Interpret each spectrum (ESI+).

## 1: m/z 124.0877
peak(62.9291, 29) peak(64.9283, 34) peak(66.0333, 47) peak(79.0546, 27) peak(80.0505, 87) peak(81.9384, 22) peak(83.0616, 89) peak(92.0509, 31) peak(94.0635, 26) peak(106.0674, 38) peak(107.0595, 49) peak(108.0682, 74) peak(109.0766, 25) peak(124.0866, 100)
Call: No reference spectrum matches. Formula: undetermined. Fragments with one fitting formula: 109.0766 C6H9N2+, 80.0505 C5H6N+, 79.0546 C6H7+, 66.0333 C4H4N+. Retention time: 740 s.

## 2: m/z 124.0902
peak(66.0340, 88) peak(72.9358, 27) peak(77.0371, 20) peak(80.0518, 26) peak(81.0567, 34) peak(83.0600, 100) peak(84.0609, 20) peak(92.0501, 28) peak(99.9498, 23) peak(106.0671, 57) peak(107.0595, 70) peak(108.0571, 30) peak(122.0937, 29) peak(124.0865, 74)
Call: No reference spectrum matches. Formula: undetermined. Retention time: 745 s.

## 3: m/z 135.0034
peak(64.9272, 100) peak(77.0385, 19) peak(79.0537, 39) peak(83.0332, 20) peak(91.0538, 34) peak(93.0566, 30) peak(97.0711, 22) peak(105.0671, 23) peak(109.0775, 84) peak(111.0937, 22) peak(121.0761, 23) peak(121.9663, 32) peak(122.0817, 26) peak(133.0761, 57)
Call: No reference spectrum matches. Formula: undetermined. Retention time: 701 s.

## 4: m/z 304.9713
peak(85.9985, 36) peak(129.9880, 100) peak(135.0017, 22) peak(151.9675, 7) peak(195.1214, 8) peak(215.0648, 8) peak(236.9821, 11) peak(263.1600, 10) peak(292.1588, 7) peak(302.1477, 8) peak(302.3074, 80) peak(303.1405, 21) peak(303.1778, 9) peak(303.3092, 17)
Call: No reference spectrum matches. Formula: undetermined. Retention time: 708 s.

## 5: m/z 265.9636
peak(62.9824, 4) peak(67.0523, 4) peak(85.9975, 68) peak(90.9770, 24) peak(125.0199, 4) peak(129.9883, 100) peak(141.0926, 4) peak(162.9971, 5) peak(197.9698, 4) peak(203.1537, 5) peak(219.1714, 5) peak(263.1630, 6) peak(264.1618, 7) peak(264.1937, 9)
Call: Likely inorganic or metal-containing ion. (p = 0.80). Retention time: 706 s.

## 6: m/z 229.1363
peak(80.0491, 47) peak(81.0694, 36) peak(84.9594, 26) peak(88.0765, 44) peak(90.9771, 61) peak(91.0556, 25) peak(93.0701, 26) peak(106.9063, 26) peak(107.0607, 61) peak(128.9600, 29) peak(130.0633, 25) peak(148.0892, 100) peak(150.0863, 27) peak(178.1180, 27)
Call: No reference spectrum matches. Formula: undetermined. Fragments with one fitting formula: 93.0701 C7H9+, 88.0765 C4H10NO+, 81.0694 C6H9+, 80.0491 C5H6N+. Retention time: 733 s.

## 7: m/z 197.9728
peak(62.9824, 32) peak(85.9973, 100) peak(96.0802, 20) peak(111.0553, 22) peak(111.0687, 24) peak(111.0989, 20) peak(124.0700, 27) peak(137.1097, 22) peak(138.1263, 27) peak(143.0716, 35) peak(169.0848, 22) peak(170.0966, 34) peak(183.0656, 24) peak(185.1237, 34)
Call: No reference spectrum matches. Formula: undetermined. Retention time: 719 s.

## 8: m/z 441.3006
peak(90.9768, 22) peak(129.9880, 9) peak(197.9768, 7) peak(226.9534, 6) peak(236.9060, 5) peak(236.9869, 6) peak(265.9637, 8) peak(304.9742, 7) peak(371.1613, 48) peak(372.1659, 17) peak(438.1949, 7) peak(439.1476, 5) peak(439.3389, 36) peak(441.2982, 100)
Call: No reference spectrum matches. Formula: undetermined. Retention time: 729 s.

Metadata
Source: Pseudomonas psychrophila
Study design: Pseudomonas psychrophila JB418 was grown on 10% cheese curd agar and extracted with acetonitrile for LC-MS/MS. Individual biological replicates, a pooled replicate, medium controls and solvent blanks were analysed.
This injection: extract: acetonitrile; method: Bruker Impact II qTOF, 100% methanol; medium: 10% cheese curd agar; strain: JB418
Project: 20200311 Pseudomonas psychrophila sp JB418 MS2
Keywords: Pseudomonas psychrophila
MassIVE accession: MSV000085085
